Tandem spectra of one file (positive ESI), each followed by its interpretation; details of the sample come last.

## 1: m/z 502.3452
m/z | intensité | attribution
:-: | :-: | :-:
115.073 | 41 | 
117.091 | 49 | C6H13O2+
141.114 | 35 | 
173.152 | 53 | C10H21O2+
175.129 | 46 | 
185.130 | 38 | 
186.118 | 38 | 
195.121 | 108 | 
222.137 | 38 | 
249.096 | 37 | 
291.207 | 62 | 
299.319 | 40 | 
311.289 | 38 | 
321.855 | 37 | 
343.380 | 37 | 
405.356 | 1000 | C23H49O5+ (loss of H3NO3S)
406.360 | 396 | 
407.296 | 35 | 
407.367 | 93 | 
422.377 | 49 | 
423.384 | 43 | 
454.983 | 35 | 
-> Tentative composition C23H52NO8S+. RT = 479 s.
Possible structures for C23H48O8S [M+NH4]+ (probability): 53% CCCCCCCCCCCCCCCOCCOCCOCCOCCOS(=O)(=O)O; 47% not listed

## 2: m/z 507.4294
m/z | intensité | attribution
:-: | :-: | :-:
117.090 | 131 | C6H13O2+
133.082 | 79 | 
153.061 | 62 | 
173.153 | 72 | C10H21O2+
174.095 | 65 | 
175.128 | 87 | 
177.106 | 323 | 
186.134 | 65 | 
187.121 | 122 | 
231.194 | 92 | C13H27O3+
245.177 | 67 | 
261.137 | 67 | 
269.277 | 89 | 
280.175 | 89 | 
405.321 | 65 | C22H45O6+
407.362 | 84 | 
427.337 | 1000 | C25H47O5+ (loss of C3H12O2)
428.339 | 412 | 
429.349 | 67 | 
438.803 | 74 | 
463.402 | 129 | C26H55O6+ (loss of C2H4O)
507.428 | 112 | C28H59O7+ (precursor)
-> Tentative composition C28H59O7+. Another ion of the same compound would help confirm this. RT = 481 s

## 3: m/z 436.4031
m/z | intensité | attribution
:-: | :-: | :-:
107.074 | 38 | 
108.070 | 53 | 
125.126 | 38 | 
133.082 | 128 | 
141.159 | 49 | 
142.169 | 51 | 
151.103 | 43 | 
177.112 | 93 | 
180.915 | 38 | 
195.121 | 326 | C8H19O5+
197.126 | 40 | 
200.949 | 40 | 
225.252 | 36 | 
251.049 | 57 | 
313.314 | 128 | 
357.745 | 42 | 
392.176 | 42 | 
410.026 | 49 | 
419.372 | 1000 | C24H51O5+ (loss of NH3)
420.327 | 38 | 
420.374 | 156 | 
436.401 | 36 | C24H54NO5+ (precursor)
-> Tentative composition C24H54NO5+. Another ion of the same compound would help confirm this. RT = 482 s

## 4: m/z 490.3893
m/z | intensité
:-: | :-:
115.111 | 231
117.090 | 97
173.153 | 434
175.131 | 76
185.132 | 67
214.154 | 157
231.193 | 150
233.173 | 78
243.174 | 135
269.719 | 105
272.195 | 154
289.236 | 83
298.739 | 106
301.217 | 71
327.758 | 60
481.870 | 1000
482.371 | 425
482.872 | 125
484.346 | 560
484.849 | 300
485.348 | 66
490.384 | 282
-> Tentative composition C30H52NO4+. A better scan would help confirm this. Some main peaks are unassigned, so the spectrum may be mixed. RT = 485 s

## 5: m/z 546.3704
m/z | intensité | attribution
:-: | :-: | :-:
117.089 | 74 | C6H13O2+
133.085 | 137 | C6H13O3+
162.987 | 78 | C4H3O7+
231.002 | 70 | 
239.148 | 85 | C10H23O6+
254.145 | 74 | 
301.172 | 74 | 
361.333 | 100 | 
396.796 | 70 | 
449.381 | 1000 | C25H53O6+ (loss of H3NO3S)
450.386 | 259 | 
451.383 | 111 | 
466.405 | 519 | 
466.484 | 78 | 
467.410 | 122 | 
468.419 | 63 | 
471.371 | 70 | 
529.341 | 48 | C25H53O9S+ (loss of NH3)
533.433 | 74 | 
543.391 | 96 | 
544.388 | 107 | 
-> [M+NH4]+ of C25H52O9S; a weak lead is CCCCCCCCCCCCCCCOCCOCCOCCOCCOCCOS(=O)(=O)O or something close to it. RT = 486 s.
Possible structures for C25H52O9S [M+NH4]+ (probability): 52% CCCCCCCCCCCCCCCOCCOCCOCCOCCOCCOS(=O)(=O)O; 48% not listed

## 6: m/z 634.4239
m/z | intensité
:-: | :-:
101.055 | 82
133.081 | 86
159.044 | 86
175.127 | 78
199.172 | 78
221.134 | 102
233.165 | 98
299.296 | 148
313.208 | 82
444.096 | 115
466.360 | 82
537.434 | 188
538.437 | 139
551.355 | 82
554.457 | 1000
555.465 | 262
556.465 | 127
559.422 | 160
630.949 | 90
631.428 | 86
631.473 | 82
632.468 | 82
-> Tentative composition C29H64NO11S+. A better scan would help confirm this. Some main peaks are unassigned, so the spectrum may be mixed. RT = 491 s

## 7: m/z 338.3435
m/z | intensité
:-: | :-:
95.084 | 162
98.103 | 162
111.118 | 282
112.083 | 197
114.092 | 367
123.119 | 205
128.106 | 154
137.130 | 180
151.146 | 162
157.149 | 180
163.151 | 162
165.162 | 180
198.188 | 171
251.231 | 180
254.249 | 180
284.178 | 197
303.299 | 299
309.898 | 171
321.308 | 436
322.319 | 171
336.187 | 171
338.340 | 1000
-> Ion formula C22H44NO+; adduct and structure open. A better scan would help confirm this. RT = 506 s

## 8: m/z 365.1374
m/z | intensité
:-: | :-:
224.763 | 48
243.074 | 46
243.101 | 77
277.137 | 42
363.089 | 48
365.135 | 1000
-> Ion formula C20H22NaO5+; adduct and structure open. Another ion of the same compound would help confirm this. RT = 516 s

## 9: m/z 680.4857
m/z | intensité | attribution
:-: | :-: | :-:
117.085 | 120 | 
173.151 | 147 | 
175.129 | 143 | 
251.047 | 183 | 
327.078 | 230 | 
328.081 | 230 | 
337.101 | 113 | 
365.132 | 100 | 
383.140 | 690 | C22H24O4P+
383.196 | 100 | 
384.141 | 140 | 
439.199 | 417 | C26H32O4P+
440.206 | 120 | 
495.264 | 223 | C30H40O4P+
496.269 | 130 | 
497.271 | 113 | 
607.398 | 187 | 
611.410 | 120 | 
612.422 | 120 | 
663.452 | 1000 | C42H64O4P+ (loss of NH3)
664.457 | 653 | 
665.463 | 210 | 
-> Likely Tris(2,4-di-tert-butylphenyl)phosphate, CC(C)(C)c1ccc(OP(=O)(Oc2ccc(C(C)(C)C)cc2C(C)(C)C)Oc2ccc(C(C)(C)C)cc2C(C)(C)C)c(C(C)(C)C)c1 (C42H63O4P, [M+NH4]+). RT = 529 s.
Possible structures for C42H63O4P [M+NH4]+ (probability): 80% Tris(2,4-di-tert-butylphenyl)phosphate, CC(C)(C)c1ccc(OP(=O)(Oc2ccc(C(C)(C)C)cc2C(C)(C)C)Oc2ccc(C(C)(C)C)cc2C(C)(C)C)c(C(C)(C)C)c1; 20% not listed

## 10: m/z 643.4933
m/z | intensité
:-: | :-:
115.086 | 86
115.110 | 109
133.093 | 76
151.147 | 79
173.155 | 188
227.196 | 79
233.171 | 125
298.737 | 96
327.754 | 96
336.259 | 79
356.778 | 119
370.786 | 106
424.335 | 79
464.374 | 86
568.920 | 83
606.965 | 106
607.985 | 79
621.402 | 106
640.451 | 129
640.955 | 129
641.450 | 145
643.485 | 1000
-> Tentative composition C36H68NO8+. The selected precursor is its M+1 isotope peak. RT = 570 s

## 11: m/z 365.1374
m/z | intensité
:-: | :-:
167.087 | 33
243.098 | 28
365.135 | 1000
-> Tentative composition C20H22NaO5+. Another ion of the same compound would help confirm this. RT = 579 s

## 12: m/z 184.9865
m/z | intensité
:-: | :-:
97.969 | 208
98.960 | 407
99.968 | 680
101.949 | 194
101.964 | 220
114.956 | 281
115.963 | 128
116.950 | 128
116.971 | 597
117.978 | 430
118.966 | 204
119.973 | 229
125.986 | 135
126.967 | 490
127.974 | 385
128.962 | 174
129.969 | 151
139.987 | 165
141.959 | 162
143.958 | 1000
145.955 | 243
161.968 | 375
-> Reads as inorganic or metal-containing ion. A better scan would help confirm this. RT = 595 s

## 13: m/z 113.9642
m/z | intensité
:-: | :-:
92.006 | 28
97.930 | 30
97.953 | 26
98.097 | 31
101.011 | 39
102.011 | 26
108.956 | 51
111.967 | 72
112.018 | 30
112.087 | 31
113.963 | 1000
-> Reads as inorganic or metal-containing ion. A better scan would help confirm this. RT = 596 s

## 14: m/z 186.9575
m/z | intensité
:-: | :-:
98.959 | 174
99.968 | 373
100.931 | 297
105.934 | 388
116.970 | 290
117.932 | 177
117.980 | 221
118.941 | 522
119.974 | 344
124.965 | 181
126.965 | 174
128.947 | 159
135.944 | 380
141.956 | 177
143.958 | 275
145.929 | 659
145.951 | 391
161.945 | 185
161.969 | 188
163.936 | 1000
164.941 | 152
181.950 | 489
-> Reads as inorganic or metal-containing ion. A better scan would help confirm this. RT = 599 s

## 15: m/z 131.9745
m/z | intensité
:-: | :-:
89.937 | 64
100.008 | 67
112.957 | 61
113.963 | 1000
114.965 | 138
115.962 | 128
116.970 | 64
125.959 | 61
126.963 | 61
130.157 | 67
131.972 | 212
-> Reads as inorganic or metal-containing ion. A better scan would help confirm this. RT = 600 s

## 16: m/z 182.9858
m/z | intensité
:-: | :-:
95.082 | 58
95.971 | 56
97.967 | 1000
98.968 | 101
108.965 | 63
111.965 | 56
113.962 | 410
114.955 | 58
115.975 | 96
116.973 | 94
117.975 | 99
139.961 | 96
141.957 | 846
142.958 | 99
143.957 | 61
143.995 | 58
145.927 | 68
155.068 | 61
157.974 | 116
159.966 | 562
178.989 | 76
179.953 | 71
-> Reads as inorganic or metal-containing ion. RT = 600 s

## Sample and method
Organism or sample type: Homo sapiens
Mass spectrometer: maXis
Run details: material: skin swab
Dataset: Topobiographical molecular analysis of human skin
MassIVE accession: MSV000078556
